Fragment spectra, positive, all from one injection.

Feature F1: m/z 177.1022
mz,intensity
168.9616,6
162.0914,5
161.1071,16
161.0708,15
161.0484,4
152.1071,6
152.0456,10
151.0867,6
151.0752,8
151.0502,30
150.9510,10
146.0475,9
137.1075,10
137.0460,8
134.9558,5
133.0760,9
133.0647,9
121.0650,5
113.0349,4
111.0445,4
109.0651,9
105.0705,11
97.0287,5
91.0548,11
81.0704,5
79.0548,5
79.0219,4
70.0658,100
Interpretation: Best ion formula, uncertain: C10H13N2O+. Estimated probability 0.79. tR 4.0 min.
Annotated peaks: 161.0708 C9H9N2O+ loss of CH4; 151.0867 C8H11N2O+ loss of C2H2; 133.0760 C8H9N2+ loss of C2H4O; 133.0647 C9H9O+ loss of CH4N2; 121.0650 C8H9O+ loss of C2H4N2; 109.0651 C7H9O+ loss of C3H4N2; 105.0705 C8H9+ loss of C2H4N2O; 91.0548 C7H7+ loss of C3H6N2O; 81.0704 C6H9+ loss of C4H4N2O; 79.0548 C6H7+ loss of C4H6N2O; 70.0658 C4H8N+ loss of C6H5NO

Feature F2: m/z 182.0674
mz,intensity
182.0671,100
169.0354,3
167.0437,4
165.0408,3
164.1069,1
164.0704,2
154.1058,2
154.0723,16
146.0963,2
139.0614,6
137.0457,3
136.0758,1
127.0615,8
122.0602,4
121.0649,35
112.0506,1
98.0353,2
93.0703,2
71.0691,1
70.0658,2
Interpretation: C6H8N5O2+; most likely C6H7N5O2 as [M+H]+. No structure assigned. tR 4.0 min.

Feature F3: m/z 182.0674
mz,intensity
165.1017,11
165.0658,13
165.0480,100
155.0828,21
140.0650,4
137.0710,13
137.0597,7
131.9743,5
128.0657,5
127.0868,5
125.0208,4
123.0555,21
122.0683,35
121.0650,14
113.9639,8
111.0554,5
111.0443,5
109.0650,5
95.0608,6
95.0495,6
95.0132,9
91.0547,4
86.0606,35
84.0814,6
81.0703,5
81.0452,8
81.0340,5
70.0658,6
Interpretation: Ion formula C6H8N5O2+; adduct and structure open. A better scan would help confirm this. Some main peaks are unassigned, so the spectrum may be mixed. tR 4.0 min.

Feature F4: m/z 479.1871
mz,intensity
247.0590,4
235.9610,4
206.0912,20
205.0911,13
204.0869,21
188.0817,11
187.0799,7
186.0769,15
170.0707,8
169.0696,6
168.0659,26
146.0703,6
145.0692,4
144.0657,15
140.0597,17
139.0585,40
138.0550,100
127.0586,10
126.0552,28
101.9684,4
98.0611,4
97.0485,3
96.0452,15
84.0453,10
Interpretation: Likely (NAG)(NAM)-None, CC(=O)NC1C(OC2C(CO)OC(O)C(NC(C)=O)C2OC(C)C(=O)O)OC(CO)C(O)C1O or a close isomer (C19H32N2O13, [M+H-H2O]+). Estimated probability 0.78. tR 4.1 min.
Annotated peaks: 204.0869 C8H14NO5+; 186.0769 C8H12NO4+; 168.0659 C8H10NO3+; 144.0657 C6H10NO3+; 138.0550 C7H8NO2+; 126.0552 C6H8NO2+; 96.0452 C5H6NO+; 84.0453 C4H6NO+
Ranked candidates: (NAG)(NAM)-None, CC(=O)NC1C(OC2C(CO)OC(O)C(NC(C)=O)C2OC(C)C(=O)O)OC(CO)C(O)C1O as [M+H-H2O]+: 0.12; (NAG)(anNAM)-None, CC(=O)NC1C(OC2C3COC(O3)C(NC(C)=O)C2OC(C)C(=O)O)OC(CO)C(O)C1O as [M+H]+: 0.04; none of these: 0.84

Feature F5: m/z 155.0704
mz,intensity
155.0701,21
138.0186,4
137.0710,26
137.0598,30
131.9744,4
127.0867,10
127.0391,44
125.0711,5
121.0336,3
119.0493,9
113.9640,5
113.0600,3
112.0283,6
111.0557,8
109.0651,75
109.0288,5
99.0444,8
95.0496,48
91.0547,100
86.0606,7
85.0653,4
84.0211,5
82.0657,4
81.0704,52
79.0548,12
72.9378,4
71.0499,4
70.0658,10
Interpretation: Losses from the precursor: CH2O2 to 109.0651, C2H4O2 to 95.0496, CH2O2 + H2O to 91.0547, C2H2O3 to 81.0704. Low-mass fragments fit 127.0391 C6H7O3+, 125.0711 C6H9N2O+, 111.0557 C5H7N2O+, 109.0651 C7H9O+, 99.0444 C5H7O2+, 95.0496 C6H7O+, 91.0547 C7H7+, 86.0606 C4H8NO+, 81.0704 C6H9+, 79.0548 C6H7+. tR 4.3 min.

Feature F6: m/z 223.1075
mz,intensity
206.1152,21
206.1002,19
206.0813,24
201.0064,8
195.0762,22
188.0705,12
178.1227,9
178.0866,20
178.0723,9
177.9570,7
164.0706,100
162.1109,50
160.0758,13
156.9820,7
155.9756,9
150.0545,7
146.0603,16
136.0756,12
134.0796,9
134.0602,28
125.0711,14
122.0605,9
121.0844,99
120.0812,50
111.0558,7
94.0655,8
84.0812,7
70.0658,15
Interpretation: C11H15N2O3+; most likely C11H14N2O3 as [M+H]+. No structure assigned. Estimated probability 0.83. tR 4.5 min.
Annotated peaks: 206.0813 C11H12NO3+ loss of NH3; 195.0762 C9H11N2O3+ loss of C2H4; 188.0705 C11H10NO2+ loss of H2O + NH3; 178.0866 C10H12NO2+ loss of CH3NO; 164.0706 C9H10NO2+ loss of C2H5NO; 160.0758 C10H10NO+ loss of CH5NO2; 150.0545 C8H8NO2+ loss of C3H7NO; 146.0603 C9H8NO+ loss of C2H7NO2; 136.0756 C8H10NO+ loss of C3H5NO2; 134.0602 C8H8NO+ loss of C3H7NO2; 125.0711 C6H9N2O+ loss of C5H6O2; 122.0605 C7H8NO+ loss of C4H7NO2; 120.0812 C8H10N+ loss of C3H5NO3; 111.0558 C5H7N2O+ loss of C6H8O2; 94.0655 C6H8N+ loss of C5H7NO3; 84.0812 C5H10N+ loss of C6H5NO3; 70.0658 C4H8N+ loss of C7H7NO3

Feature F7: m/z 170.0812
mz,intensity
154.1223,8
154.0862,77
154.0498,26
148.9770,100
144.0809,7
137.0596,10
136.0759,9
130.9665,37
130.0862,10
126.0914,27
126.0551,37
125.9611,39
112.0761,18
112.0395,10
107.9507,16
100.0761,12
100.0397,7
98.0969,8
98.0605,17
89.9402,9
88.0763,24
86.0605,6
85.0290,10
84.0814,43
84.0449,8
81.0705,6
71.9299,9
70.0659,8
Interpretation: Best ion formula, uncertain: C8H12NO3+. tR 4.8 min.

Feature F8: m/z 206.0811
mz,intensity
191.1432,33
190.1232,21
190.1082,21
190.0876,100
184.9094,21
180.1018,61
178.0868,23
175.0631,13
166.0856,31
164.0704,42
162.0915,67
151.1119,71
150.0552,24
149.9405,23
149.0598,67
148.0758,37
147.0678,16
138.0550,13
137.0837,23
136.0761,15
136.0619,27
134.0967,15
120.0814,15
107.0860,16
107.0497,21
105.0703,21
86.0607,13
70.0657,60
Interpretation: Best ion formula, uncertain: C11H12NO3+. Estimated probability 0.61. tR 4.9 min.
Annotated peaks: 178.0868 C10H12NO2+ loss of CO; 175.0631 C10H9NO2+•; 164.0704 C9H10NO2+ loss of C2H2O; 162.0915 C10H12NO+ loss of CO2; 150.0552 C8H8NO2+ loss of C3H4O; 149.0598 C9H9O2+ loss of C2H3NO; 148.0758 C9H10NO+ loss of C2H2O2; 147.0678 C9H9NO+•; 138.0550 C7H8NO2+ loss of C4H4O; 137.0837 C8H11NO+•; 136.0761 C8H10NO+ loss of C3H2O2; 134.0967 C9H12N+ loss of C2O3; 120.0814 C8H10N+ loss of C3H2O3; 107.0860 C8H11+ loss of C3HNO3; 107.0497 C7H7O+ loss of C4H5NO2; 105.0703 C8H9+ loss of C3H3NO3; 86.0607 C4H8NO+ loss of C7H4O2; 70.0657 C4H8N+ loss of C7H4O3

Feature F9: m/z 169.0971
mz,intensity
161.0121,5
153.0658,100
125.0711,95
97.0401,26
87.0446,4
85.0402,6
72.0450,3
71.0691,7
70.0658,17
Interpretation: C8H13N2O2+; most likely C8H12N2O2 as [M+H]+. No structure assigned. Estimated probability 0.78. tR 5.3 min.
Annotated peaks: 153.0658 C7H9N2O2+ loss of CH4; 125.0711 C6H9N2O+ loss of C2H4O; 97.0401 C4H5N2O+ loss of C4H8O; 85.0402 C3H5N2O+ loss of C5H8O; 70.0658 C4H8N+ loss of C4H5NO2

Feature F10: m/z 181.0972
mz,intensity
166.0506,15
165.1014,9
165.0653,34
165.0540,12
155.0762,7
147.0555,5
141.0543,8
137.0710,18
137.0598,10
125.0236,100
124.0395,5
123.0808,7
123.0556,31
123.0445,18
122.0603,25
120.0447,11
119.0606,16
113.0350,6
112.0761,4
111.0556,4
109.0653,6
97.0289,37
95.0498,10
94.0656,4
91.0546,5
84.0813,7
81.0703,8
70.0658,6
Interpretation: Best ion formula, uncertain: C9H13N2O2+. A better scan would help confirm this. Estimated probability 0.79. tR 5.5 min.
Annotated peaks: 165.0653 C8H9N2O2+ loss of CH4; 147.0555 C8H7N2O+ loss of CH6O; 137.0710 C7H9N2O+ loss of C2H4O; 137.0598 C8H9O2+ loss of CH4N2; 124.0395 C6H6NO2+ loss of C3H7N; 123.0808 C8H11O+ loss of CH2N2O; 123.0556 C6H7N2O+ loss of C3H6O; 123.0445 C7H7O2+ loss of C2H6N2; 122.0603 C7H8NO+ loss of C2H5NO; 120.0447 C7H6NO+ loss of C2H7NO; 119.0606 C7H7N2+ loss of C2H6O2; 113.0350 C4H5N2O2+ loss of C5H8; 112.0761 C6H10NO+ loss of C3H3NO; 111.0556 C5H7N2O+ loss of C4H6O; 109.0653 C7H9O+ loss of C2H4N2O; 97.0289 C5H5O2+ loss of C4H8N2; 95.0498 C6H7O+ loss of C3H6N2O; 94.0656 C6H8N+ loss of C3H5NO2; 91.0546 C7H7+ loss of C2H6N2O2; 84.0813 C5H10N+ loss of C4H3NO2; 81.0703 C6H9+ loss of C3H4N2O2; 70.0658 C4H8N+ loss of C5H5NO2

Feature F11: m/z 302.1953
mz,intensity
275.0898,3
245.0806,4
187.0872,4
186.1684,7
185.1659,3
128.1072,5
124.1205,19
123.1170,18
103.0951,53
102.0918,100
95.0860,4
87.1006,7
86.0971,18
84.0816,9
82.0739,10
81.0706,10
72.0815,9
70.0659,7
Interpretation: Tentatively CC1(C)CC(OC(=O)CCC(=O)O)CC(C)(C)N1CCO (C15H27NO5, [M+H]+). Estimated probability 0.61. tR 5.9 min.
Annotated peaks: 128.1072 C7H14NO+ loss of C8H14O4; 123.1170 C9H15+ loss of C6H13NO5; 102.0918 C5H12NO+; 95.0860 C7H11+; 86.0971 C5H12N+; 84.0816 C5H10N+; 81.0706 C6H9+; 72.0815 C4H10N+; 70.0659 C4H8N+
Ranked candidates for C15H27NO5 [M+H]+: CC1(C)CC(OC(=O)CCC(=O)O)CC(C)(C)N1CCO: 0.61; CC1(C)CC(O)CC(C)(C)N1CCOC(=O)CCC(=O)O: 0.05; CCON1C(C)(C)CC(OC(=O)CCC(=O)O)CC1(C)C: 0.04; CC(O)N1C(C)(C)CC(OC(=O)CCC(=O)O)CC1(C)C: 0.03; none of these: 0.27

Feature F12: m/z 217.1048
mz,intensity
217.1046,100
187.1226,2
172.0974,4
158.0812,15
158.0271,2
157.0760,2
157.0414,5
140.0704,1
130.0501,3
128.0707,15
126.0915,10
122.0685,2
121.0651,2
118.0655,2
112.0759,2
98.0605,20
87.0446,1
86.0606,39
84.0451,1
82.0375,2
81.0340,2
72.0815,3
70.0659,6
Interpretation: Low-mass fragments fit 172.0974 C8H14NO3+, 158.0812 C7H12NO3+, 126.0915 C7H12NO+, 112.0759 C6H10NO+, 98.0605 C5H8NO+, 86.0606 C4H8NO+, 72.0815 C4H10N+. tR 6.2 min.

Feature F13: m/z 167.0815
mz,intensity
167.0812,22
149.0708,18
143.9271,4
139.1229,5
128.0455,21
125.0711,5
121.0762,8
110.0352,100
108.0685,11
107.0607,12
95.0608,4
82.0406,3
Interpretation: C8H11N2O2+; most likely C8H10N2O2 as [M+H]+. No structure assigned. tR 6.2 min.

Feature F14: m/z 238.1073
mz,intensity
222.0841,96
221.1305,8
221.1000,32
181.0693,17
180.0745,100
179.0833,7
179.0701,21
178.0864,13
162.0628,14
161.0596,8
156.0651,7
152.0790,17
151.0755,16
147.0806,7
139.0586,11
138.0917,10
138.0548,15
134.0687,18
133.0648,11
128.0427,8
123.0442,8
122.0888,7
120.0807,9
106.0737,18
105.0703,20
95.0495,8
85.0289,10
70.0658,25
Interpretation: Ion formula C12H16NO4+; adduct and structure open. A better scan would help confirm this. Some main peaks are unassigned, so the spectrum may be mixed. tR 6.2 min.

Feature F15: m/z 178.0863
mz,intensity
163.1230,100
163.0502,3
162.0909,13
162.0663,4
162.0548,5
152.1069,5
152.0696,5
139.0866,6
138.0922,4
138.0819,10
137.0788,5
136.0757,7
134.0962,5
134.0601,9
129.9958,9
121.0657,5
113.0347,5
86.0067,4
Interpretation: Ion formula C10H12NO2+; adduct and structure open. A better scan would help confirm this. Some main peaks are unassigned, so the spectrum may be mixed. tR 6.4 min.

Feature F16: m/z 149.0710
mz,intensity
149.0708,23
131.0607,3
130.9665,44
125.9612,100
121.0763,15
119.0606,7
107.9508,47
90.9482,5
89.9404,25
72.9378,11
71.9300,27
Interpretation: Ion formula C8H9N2O+; adduct and structure open. A better scan would help confirm this. Some main peaks are unassigned, so the spectrum may be mixed. tR 6.4 min.

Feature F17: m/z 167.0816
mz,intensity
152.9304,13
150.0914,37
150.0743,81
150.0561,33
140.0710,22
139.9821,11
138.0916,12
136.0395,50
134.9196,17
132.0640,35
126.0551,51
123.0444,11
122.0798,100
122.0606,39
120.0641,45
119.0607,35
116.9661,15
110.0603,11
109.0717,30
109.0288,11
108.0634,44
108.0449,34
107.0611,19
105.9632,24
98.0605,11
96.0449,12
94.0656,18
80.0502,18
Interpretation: Best ion formula, uncertain: C8H11N2O2+. Some main peaks are unassigned, so the spectrum may be mixed. tR 6.9 min.

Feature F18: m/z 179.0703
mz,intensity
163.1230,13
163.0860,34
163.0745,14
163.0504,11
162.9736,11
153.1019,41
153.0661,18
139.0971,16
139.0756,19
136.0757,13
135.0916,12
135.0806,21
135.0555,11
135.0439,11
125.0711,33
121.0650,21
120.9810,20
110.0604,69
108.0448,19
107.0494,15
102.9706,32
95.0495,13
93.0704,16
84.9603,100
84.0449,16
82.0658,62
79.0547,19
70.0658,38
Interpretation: Losses from the precursor: CO2 to 135.0806, C3H2O3 to 93.0704. Low-mass fragments fit 135.0806 C9H11O+, 125.0711 C6H9N2O+, 121.0650 C8H9O+, 110.0604 C6H8NO+, 108.0448 C6H6NO+, 107.0494 C7H7O+, 95.0495 C6H7O+, 93.0704 C7H9+, 84.0449 C4H6NO+, 79.0547 C6H7+, 70.0658 C4H8N+. tR 6.9 min.

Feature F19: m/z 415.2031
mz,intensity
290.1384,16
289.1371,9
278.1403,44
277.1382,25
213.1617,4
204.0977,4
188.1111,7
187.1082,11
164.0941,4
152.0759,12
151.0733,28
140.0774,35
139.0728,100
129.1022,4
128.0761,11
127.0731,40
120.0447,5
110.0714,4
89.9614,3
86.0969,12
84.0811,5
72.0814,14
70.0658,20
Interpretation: Low-mass fragments fit 86.0969 C5H12N+, 84.0811 C5H10N+, 72.0814 C4H10N+. tR 7.3 min.

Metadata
Species named by the depositors: Streptomyces
Instrument: Q Exactive
Genotype: wild type
Extract: methanol
Medium: MYM
Dataset: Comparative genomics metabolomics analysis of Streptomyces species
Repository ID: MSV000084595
